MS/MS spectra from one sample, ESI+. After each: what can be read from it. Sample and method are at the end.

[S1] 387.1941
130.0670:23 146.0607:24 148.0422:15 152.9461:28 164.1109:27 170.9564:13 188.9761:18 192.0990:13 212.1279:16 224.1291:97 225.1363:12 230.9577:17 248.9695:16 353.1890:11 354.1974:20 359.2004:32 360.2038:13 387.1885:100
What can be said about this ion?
Likely formula C21H26N2O5 ([M+H]+, ion C21H27N2O5+). A better scan would help confirm this. Eluted at 1.7 min.
Annotated peaks: 387.1885 = C21H27N2O5+ (precursor); 359.2004 = C20H27N2O4+; 224.1291 = C12H18NO3+; 212.1279 = C11H18NO3+; 146.0607 = C9H8NO+; 130.0670 = C9H8N+

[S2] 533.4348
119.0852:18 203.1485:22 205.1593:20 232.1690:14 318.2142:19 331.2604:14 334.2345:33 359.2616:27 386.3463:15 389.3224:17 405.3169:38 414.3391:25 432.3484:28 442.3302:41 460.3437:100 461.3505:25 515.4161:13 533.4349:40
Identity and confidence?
Ion formula probably C32H57N2O4+. This ion alone may not settle the call. Eluted at 4.8 min.
Annotated peaks: 533.4349 = C32H57N2O4+ (precursor); 515.4161 = C32H55N2O3+; 460.3437 = C28H46NO4+; 432.3484 = C27H46NO3+; 414.3391 = C27H44NO2+; 405.3169 = C29H41O+; 389.3224 = C29H41+; 386.3463 = C26H44NO+; 359.2616 = C23H35O3+; 334.2345 = C20H32NO3+; 232.1690 = C15H22NO+; 205.1593 = C14H21O+; 119.0852 = C9H11+

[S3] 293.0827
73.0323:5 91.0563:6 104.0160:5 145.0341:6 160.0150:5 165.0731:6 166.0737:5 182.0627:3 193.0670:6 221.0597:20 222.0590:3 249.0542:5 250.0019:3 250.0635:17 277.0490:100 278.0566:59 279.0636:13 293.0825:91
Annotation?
[M+H]+ of C18H12O4; probably karanjin, COc1c(-c2ccccc2)oc2c(ccc3occc32)c1=O or a near isomer. Class: Flavonoids. Eluted at 3.9 min.
Annotated peaks: 293.0825 = C18H13O4+ (precursor); 279.0636 = C17H11O4+; 277.0490 = C17H9O4+; 249.0542 = C16H9O3+; 221.0597 = C15H9O2+; 193.0670 = C14H9O+
Possible structures for C18H12O4 [M+H]+ (probability): 50% karanjin, COc1c(-c2ccccc2)oc2c(ccc3occc32)c1=O; 13% 7-methoxy-8-phenylfuro[3,2-h]chromen-6-one, COc1c(-c2ccccc2)oc2c(ccc3ccoc32)c1=O; 9% Ponganone XI, COc1c(-c2ccccc2)oc2cc3occc3cc2c1=O; 4% CCc1c(C2=C=CC=C2)oc2c(cc(O)c3occc32)c1=O (in silico); 24% not listed

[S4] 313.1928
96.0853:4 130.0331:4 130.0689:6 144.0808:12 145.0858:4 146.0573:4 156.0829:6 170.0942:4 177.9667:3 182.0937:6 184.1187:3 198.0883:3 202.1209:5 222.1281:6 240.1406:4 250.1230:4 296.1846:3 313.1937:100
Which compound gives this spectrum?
Ion formula probably C19H25N2O2+. Eluted at 1.9 min.

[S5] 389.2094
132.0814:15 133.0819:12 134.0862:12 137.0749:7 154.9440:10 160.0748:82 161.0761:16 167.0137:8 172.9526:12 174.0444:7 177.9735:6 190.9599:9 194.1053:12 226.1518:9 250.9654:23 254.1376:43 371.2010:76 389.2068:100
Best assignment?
Ion formula probably C21H29N2O5+. Eluted at 1.4 min.
Annotated peaks: 389.2068 = C21H29N2O5+ (precursor); 371.2010 = C21H27N2O4+; 254.1376 = C13H20NO4+; 160.0748 = C10H10NO+; 132.0814 = C9H10N+

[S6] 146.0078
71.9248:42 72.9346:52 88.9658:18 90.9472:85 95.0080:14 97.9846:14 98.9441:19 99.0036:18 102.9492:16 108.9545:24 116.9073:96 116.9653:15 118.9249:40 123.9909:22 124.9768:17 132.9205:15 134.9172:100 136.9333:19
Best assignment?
Likely inorganic or metal-containing ion. A better scan would help confirm this. Eluted at 7.9 min.

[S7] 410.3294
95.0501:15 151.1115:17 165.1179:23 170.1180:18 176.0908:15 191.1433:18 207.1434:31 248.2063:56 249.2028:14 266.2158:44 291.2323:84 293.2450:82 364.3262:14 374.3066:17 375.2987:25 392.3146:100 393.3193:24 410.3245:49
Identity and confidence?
Ion formula probably C24H44NO4+. Eluted at 4.5 min.
Annotated peaks: 410.3245 = C24H44NO4+ (precursor); 392.3146 = C24H42NO3+; 374.3066 = C24H40NO2+; 293.2450 = C19H33O2+; 291.2323 = C19H31O2+; 191.1433 = C13H19O+; 176.0908 = C7H14NO4+; 170.1180 = C9H16NO2+; 151.1115 = C10H15O+; 95.0501 = C6H7O+

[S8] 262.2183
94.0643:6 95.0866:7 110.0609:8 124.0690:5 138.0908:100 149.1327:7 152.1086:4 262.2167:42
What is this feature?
A weak lead: FA 12:3 amide of piperidine, C17H27NO, [M+H]+. A better scan would help confirm this. Eluted at 4.0 min.
Annotated peaks: 262.2167 = C17H28NO+ (precursor); 152.1086 = C9H14NO+; 149.1327 = C11H17+; 138.0908 = C8H12NO+; 110.0609 = C6H8NO+; 95.0866 = C7H11+; 94.0643 = C6H8N+

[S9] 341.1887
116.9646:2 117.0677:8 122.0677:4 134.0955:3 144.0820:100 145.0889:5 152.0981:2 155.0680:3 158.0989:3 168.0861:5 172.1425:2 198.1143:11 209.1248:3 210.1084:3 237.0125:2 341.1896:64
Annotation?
[M+H]+ of C20H24N2O3; best candidate, uncertain: Yohimbic Acid, O=C(O)C1C(O)CCC2CN3CCc4c([nH]c5ccccc45)C3CC21. Eluted at 1.8 min.
Annotated peaks: 341.1896 = C20H25N2O3+ (precursor); 198.1143 = C10H16NO3+; 144.0820 = C10H10N+; 117.0677 = C4H9N2O2+
Possible structures for C20H24N2O3 [M+H]+ (probability): 50% Yohimbic Acid, O=C(O)C1C(O)CCC2CN3CCc4c([nH]c5ccccc45)C3CC21; 7% O=C(O)C1CCCC2CN3CCc4c([nH]c5ccccc45)C3C(O)C21; 4% CC1OCC(C(=O)O)C2CC3c4[nH]c5ccccc5c4CCN3CC12 (in silico); 39% not listed

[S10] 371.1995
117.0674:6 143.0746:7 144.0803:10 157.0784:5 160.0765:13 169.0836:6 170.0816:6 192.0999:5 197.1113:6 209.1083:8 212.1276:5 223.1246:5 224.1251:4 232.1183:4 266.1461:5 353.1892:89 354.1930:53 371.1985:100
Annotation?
Ion formula probably C21H27N2O4+. Eluted at 2.4 min.
Annotated peaks: 371.1985 = C21H27N2O4+ (precursor); 353.1892 = C21H25N2O3+; 223.1246 = C15H15N2+; 212.1276 = C11H18NO3+; 209.1083 = C14H13N2+; 192.0999 = C11H14NO2+; 170.0816 = C8H12NO3+; 160.0765 = C10H10NO+; 144.0803 = C10H10N+; 117.0674 = C4H9N2O2+

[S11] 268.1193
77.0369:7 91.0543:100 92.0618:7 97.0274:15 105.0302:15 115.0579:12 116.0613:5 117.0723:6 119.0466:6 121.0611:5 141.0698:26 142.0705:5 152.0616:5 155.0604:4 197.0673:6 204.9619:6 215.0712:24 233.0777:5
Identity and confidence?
[M+NH4]+ of C13H14O5; a weak lead is Goniotriol, O=C1C=CC(O)C(C(O)C(O)c2ccccc2)O1 or something close to it. Eluted at 1.0 min.
Annotated peaks: 215.0712 = C13H11O3+; 141.0698 = C11H9+; 97.0274 = C5H5O2+; 91.0543 = C7H7+; 77.0369 = C6H5+
Possible structures for C13H14O5 [M+NH4]+ (probability): 43% Goniotriol, O=C1C=CC(O)C(C(O)C(O)c2ccccc2)O1; 15% O=C1C=CC(O)C(O)C(C(O)c2ccccc2)O1; 7% O=C1C=CC(C(O)C(O)C(O)c2ccccc2)O1; 5% 8,9-dihydroxy-7-phenyl-2,6-dioxabicyclo[3.3.1]nonan-3-one, O=C1CC2OC(c3ccccc3)C(O)C(O1)C2O; 30% not listed

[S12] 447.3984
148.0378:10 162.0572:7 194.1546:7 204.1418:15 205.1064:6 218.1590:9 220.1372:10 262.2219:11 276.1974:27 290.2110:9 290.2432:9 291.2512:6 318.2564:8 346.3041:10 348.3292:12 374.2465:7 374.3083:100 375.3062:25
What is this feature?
Ion formula probably C28H51N2O2+. A better scan would help confirm this. Eluted at 4.6 min.
Annotated peaks: 374.3083 = C24H40NO2+; 348.3292 = C23H42NO+; 290.2110 = C18H28NO2+; 276.1974 = C17H26NO2+; 194.1546 = C12H20NO+; 148.0378 = C8H6NO2+

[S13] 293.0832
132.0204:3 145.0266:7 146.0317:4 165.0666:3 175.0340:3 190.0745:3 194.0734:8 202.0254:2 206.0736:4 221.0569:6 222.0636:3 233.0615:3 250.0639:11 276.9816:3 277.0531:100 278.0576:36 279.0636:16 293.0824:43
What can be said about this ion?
The ion is C18H13O4+. Eluted at 4.2 min.

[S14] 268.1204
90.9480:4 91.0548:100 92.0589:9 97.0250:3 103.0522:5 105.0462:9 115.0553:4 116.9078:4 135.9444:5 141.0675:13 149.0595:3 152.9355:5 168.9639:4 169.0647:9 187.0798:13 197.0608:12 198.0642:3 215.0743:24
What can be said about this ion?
Ion formula probably C13H18NO5+. Eluted at 1.1 min.
Annotated peaks: 197.0608 = C13H9O2+; 169.0647 = C12H9O+; 91.0548 = C7H7+

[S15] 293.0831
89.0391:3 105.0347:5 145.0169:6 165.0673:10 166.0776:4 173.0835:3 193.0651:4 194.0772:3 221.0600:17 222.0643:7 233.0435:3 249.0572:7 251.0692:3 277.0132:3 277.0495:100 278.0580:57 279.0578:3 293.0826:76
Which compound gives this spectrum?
[M+H]+ of C18H12O4; probably karanjin, COc1c(-c2ccccc2)oc2c(ccc3occc32)c1=O or a near isomer. Class: Flavonoids. Eluted at 4.0 min.
Annotated peaks: 293.0826 = C18H13O4+ (precursor); 277.0495 = C17H9O4+; 249.0572 = C16H9O3+; 221.0600 = C15H9O2+; 193.0651 = C14H9O+; 105.0347 = C7H5O+
Possible structures for C18H12O4 [M+H]+ (probability): 49% karanjin, COc1c(-c2ccccc2)oc2c(ccc3occc32)c1=O; 13% 7-methoxy-8-phenylfuro[3,2-h]chromen-6-one, COc1c(-c2ccccc2)oc2c(ccc3ccoc32)c1=O; 9% Ponganone XI, COc1c(-c2ccccc2)oc2cc3occc3cc2c1=O; 4% CCc1c(C2=C=CC=C2)oc2c(cc(O)c3occc32)c1=O (in silico); 25% not listed

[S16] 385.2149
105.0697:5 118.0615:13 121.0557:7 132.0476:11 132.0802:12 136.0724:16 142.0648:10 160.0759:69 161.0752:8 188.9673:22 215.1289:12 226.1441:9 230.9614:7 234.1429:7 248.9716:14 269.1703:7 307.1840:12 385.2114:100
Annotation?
Ion formula probably C22H29N2O4+. Eluted at 2.5 min.
Annotated peaks: 385.2114 = C22H29N2O4+ (precursor); 307.1840 = C20H23N2O+; 226.1441 = C12H20NO3+; 215.1289 = C11H19O4+; 160.0759 = C10H10NO+; 142.0648 = C10H8N+; 132.0802 = C9H10N+; 105.0697 = C8H9+

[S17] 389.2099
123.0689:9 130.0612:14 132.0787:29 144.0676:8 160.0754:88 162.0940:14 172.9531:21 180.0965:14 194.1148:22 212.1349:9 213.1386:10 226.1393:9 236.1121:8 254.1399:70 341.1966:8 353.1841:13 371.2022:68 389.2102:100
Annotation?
Likely formula C21H28N2O5 ([M+H]+, ion C21H29N2O5+). A better scan would help confirm this. Eluted at 1.4 min.
Annotated peaks: 389.2102 = C21H29N2O5+ (precursor); 353.1841 = C21H25N2O3+; 254.1399 = C13H20NO4+; 213.1386 = C14H17N2+; 160.0754 = C10H10NO+
Possible structures for C21H28N2O5 [M+H]+ (probability): 9% COC(=O)C1C(O)CCC2CN3CC(O)C4(Nc5ccccc5C4O)C3CC21 (in silico); 3% CCC1CN(CCC(=O)c2ccccc2N)C(=O)CC1C(=COC)C(=O)OC; 88% not listed

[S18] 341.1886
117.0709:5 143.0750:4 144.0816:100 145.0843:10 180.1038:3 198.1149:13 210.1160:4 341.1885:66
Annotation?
[M+H]+ of C20H24N2O3; best candidate, uncertain: Yohimbic Acid, O=C(O)C1C(O)CCC2CN3CCc4c([nH]c5ccccc45)C3CC21. Eluted at 1.8 min.
Annotated peaks: 341.1885 = C20H25N2O3+ (precursor); 144.0816 = C10H10N+; 117.0709 = C9H9+
Possible structures for C20H24N2O3 [M+H]+ (probability): 52% Yohimbic Acid, O=C(O)C1C(O)CCC2CN3CCc4c([nH]c5ccccc45)C3CC21; 7% O=C(O)C1CCCC2CN3CCc4c([nH]c5ccccc45)C3C(O)C21; 4% CC1OCC(C(=O)O)C2CC3c4[nH]c5ccccc5c4CCN3CC12 (in silico); 37% not listed

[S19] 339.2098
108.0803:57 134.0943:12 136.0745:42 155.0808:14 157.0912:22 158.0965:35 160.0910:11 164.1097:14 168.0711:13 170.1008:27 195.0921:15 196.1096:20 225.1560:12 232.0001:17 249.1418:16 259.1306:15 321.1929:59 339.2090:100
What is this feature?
The ion is C21H27N2O2+. A better scan would help confirm this. Eluted at 2.4 min.

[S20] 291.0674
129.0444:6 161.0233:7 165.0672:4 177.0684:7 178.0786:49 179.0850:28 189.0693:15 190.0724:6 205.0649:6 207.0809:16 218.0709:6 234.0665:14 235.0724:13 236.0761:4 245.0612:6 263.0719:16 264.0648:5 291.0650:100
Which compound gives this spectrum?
Likely formula C18H10O4 ([M+H]+, ion C18H11O4+). Eluted at 3.4 min.

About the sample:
Mass spectrometer: Maxis II HD Bruker q-TOF
Study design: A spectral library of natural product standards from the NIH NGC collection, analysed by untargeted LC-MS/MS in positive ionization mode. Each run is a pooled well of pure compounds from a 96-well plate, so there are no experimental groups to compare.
Run type: standard
Material: 1,4-dihydroxyanthracene-9,10-dione
Data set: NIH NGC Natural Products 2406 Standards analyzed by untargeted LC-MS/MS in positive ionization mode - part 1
